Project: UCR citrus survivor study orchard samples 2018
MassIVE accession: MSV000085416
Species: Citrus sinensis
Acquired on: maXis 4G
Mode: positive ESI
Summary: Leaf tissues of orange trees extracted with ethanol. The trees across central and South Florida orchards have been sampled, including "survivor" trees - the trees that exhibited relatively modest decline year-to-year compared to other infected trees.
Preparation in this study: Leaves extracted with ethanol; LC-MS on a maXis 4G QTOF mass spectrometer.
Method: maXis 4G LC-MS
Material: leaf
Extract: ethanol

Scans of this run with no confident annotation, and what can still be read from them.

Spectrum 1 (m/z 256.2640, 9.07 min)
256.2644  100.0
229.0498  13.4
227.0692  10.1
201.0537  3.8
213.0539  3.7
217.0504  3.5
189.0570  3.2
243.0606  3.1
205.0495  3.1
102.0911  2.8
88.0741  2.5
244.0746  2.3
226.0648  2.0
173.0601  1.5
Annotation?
Tentative composition C16H34NO+. This spectrum alone may not be enough to confirm it.

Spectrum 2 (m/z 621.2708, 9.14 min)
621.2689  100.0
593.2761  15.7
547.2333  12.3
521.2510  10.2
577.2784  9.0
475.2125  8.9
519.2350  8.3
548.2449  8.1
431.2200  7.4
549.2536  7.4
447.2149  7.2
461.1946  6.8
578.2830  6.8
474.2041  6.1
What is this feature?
Neutral losses: CO to 593.2761, C6H10O4 to 475.2125.

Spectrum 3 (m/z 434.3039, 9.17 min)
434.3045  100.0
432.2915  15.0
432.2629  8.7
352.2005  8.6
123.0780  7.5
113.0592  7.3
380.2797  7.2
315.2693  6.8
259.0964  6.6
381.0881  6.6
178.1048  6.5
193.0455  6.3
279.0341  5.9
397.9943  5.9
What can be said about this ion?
The ion is C27H41NNaO2+. Another ion of the same compound would help confirm this.

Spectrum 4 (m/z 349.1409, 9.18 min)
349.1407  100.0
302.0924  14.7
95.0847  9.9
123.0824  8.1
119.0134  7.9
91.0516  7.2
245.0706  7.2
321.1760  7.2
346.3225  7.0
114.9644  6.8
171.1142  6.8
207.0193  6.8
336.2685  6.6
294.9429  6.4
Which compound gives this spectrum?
Tentative composition C20H22NaO4+. A better scan would help confirm this.

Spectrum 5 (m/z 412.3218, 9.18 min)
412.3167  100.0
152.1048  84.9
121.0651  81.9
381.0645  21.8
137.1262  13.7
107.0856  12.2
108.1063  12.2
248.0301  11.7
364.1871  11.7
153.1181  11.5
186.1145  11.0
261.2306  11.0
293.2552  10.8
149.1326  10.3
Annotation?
Fragments with one fitting formula: 149.1326 C11H17+, 121.0651 C8H9O+, 107.0856 C8H11+.

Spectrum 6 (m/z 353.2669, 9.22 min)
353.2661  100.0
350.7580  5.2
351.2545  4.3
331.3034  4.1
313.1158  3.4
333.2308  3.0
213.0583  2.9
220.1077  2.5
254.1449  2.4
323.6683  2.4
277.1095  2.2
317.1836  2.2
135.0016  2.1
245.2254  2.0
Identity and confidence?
Tentative composition C19H38NaO4+. Possibly formed in the source.

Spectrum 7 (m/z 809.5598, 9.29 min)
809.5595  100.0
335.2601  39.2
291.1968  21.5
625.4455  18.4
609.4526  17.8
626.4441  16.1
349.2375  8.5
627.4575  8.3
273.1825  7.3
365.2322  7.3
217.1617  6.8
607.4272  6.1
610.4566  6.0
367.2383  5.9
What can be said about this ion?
No confident match or formula.

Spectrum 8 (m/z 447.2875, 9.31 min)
183.0426  100.0 "C5H12O5P+"
155.0101  34.3 "C3H8O5P+"
445.2901  11.5
279.2008  9.9
247.2380  8.7
380.1845  8.5
250.8991  8.3
294.1964  8.3
243.0930  8.1
177.0575  7.9
183.0095  7.9
214.0606  7.9
239.1597  7.9
154.9821  7.5
Identity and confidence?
Tentative composition C23H44O6P+. Estimated probability 0.58.

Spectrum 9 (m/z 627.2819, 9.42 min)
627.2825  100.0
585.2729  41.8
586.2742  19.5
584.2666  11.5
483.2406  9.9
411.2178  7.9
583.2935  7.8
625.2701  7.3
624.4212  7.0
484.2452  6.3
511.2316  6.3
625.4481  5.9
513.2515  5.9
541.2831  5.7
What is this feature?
Tentative composition C35H39N4O7+. A better scan would help confirm this.

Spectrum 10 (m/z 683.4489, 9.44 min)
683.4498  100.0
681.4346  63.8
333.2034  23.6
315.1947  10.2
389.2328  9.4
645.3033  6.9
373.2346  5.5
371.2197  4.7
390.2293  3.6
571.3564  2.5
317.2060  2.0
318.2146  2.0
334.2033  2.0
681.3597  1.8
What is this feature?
Ion C39H64NaO8+, likely [M+Na]+ of C39H64O8; structure open.

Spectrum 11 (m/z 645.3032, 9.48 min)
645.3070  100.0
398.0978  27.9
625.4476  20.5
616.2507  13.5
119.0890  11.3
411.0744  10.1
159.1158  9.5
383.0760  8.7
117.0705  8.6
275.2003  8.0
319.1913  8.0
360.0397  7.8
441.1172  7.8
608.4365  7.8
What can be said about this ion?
Fragments with one fitting formula: 117.0705 C9H9+.

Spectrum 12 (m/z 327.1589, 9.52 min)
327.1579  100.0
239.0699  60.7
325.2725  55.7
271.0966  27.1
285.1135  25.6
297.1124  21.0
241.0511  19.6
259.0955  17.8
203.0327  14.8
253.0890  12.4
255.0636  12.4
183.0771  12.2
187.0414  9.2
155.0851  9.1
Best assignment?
The ion is C20H23O4+. A better scan would help confirm this.

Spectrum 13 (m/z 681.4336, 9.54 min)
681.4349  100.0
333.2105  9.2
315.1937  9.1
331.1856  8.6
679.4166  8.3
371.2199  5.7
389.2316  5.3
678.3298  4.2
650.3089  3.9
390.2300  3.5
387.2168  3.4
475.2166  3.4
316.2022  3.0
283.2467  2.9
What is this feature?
Tentative composition C39H62NaO8+. A better scan would help confirm this.

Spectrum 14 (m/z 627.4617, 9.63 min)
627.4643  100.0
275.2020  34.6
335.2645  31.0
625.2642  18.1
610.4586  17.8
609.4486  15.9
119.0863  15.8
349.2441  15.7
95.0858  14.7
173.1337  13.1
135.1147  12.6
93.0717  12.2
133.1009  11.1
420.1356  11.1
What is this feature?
The ion is C39H63O6+. A better scan would help confirm this.

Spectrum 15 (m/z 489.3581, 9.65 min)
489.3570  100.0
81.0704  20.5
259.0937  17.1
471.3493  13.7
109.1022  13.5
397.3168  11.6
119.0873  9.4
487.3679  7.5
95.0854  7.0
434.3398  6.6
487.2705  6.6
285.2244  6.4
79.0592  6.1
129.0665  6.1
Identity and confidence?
The ion is C30H49O5+.

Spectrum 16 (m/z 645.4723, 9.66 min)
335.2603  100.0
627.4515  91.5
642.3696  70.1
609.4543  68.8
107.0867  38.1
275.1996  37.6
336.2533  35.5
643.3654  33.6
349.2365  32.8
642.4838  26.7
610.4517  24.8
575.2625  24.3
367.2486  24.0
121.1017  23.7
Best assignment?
Tentative composition C39H65O7+. Another ion of the same compound would help confirm this.

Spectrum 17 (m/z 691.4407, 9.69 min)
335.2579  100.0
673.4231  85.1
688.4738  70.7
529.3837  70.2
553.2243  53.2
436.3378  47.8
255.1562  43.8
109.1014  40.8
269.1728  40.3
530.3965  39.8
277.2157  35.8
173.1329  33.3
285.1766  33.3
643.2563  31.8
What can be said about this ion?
Tentative composition C39H63O10+. A better scan would help confirm this.

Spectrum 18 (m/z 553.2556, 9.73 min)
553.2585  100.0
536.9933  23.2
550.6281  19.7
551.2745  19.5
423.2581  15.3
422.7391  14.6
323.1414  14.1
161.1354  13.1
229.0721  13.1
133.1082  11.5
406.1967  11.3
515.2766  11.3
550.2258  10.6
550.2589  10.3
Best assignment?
Tentative composition C29H34F4N4NaO+. Another ion of the same compound would help confirm this.

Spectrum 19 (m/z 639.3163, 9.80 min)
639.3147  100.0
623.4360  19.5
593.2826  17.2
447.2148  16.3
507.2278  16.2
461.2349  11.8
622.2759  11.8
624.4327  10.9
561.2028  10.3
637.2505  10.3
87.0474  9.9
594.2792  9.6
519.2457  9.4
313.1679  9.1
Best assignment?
Tentative composition C37H43N4O6+. A better scan would help confirm this.

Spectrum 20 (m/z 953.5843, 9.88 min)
335.2579  100.0 "C21H35O3+"
611.4689  46.1 "C39H63O5+"
773.5215  44.2 "C45H73O10+ (loss of C6H12O6)"
277.2137  32.7
612.4711  28.7
135.1181  25.7
121.1024  25.6
629.4839  23.6
755.5176  21.4 "C38H75O14+ (loss of C13H10O2)"
259.2055  20.6 "C18H27O+"
439.2717  18.4
351.2525  17.2 "C21H35O4+"
131.0880  13.9
774.5262  13.9
What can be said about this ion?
Tentative composition C51H85O16+. Estimated probability 0.75.

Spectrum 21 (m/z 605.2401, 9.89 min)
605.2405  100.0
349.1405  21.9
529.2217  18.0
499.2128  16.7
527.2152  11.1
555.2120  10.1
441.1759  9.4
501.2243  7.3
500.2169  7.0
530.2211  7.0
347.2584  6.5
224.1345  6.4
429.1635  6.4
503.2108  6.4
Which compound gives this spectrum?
Tentative composition C35H33N4O6+.

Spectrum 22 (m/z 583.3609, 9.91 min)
583.3615  100.0 "C33H52NaO7+ precursor"
249.1093  34.2 "C12H18NaO4+"
250.1142  6.8
335.2660  5.1
305.1404  4.9
81.0682  4.7
173.1288  4.2
221.1353  4.2
95.0865  4.1 "C7H11+"
221.1557  3.9
251.1108  3.5
306.1440  3.4
271.0673  3.2
536.2780  3.0
What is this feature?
Tentative composition C33H52NaO7+. A better scan would help confirm this. Estimated probability 0.88.

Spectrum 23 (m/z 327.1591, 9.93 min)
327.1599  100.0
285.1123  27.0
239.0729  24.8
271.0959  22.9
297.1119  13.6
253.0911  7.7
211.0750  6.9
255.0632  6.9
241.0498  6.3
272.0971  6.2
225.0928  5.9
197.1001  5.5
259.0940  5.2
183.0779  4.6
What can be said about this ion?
The ion is C20H23O4+. A better scan would help confirm this.

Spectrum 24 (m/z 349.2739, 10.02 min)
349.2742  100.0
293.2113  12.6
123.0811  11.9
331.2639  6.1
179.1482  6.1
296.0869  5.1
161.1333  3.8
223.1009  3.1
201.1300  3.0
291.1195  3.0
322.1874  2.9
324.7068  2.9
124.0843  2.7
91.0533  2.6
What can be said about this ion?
The ion is C22H37O3+.

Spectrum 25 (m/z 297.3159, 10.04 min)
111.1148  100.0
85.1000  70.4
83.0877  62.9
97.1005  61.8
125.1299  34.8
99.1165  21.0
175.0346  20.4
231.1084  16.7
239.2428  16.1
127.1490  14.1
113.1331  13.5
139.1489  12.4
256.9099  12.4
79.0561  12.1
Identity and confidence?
The ion is C20H41O+. A better scan would help confirm this. Some main peaks are unassigned, so the spectrum may be mixed.

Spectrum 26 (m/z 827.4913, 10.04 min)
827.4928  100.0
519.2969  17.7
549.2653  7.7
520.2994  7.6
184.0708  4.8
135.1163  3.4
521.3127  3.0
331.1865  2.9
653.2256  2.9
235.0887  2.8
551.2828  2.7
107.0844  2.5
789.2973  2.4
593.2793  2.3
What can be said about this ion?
Fragments with one fitting formula: 135.1163 C10H15+.

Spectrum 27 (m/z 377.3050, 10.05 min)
377.3064  100.0 "C24H41O3+ precursor"
179.1433  43.7 "C12H19O+ (loss of C12H22O2)"
123.0824  7.5
331.2640  6.0 "C22H35O2+ (loss of C2H6O)"
180.1475  4.5
375.1046  2.7
342.0729  2.4
119.0828  2.1
286.0850  1.9
360.0857  1.9
359.3024  1.8
313.1411  1.7
95.0886  1.6
185.1386  1.6
Best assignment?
Tentative composition C24H41O3+. Estimated probability 0.87.

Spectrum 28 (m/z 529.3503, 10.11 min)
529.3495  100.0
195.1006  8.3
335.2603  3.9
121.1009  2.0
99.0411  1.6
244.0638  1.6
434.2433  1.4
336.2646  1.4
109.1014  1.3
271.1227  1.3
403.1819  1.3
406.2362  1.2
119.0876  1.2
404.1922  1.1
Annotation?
Tentative composition C30H50NaO6+. A better scan would help confirm this.

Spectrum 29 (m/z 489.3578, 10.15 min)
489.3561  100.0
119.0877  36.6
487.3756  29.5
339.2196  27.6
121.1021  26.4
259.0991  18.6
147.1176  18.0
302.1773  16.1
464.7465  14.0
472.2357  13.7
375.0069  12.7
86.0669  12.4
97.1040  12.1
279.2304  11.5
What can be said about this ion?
Tentative composition C30H49O5+.
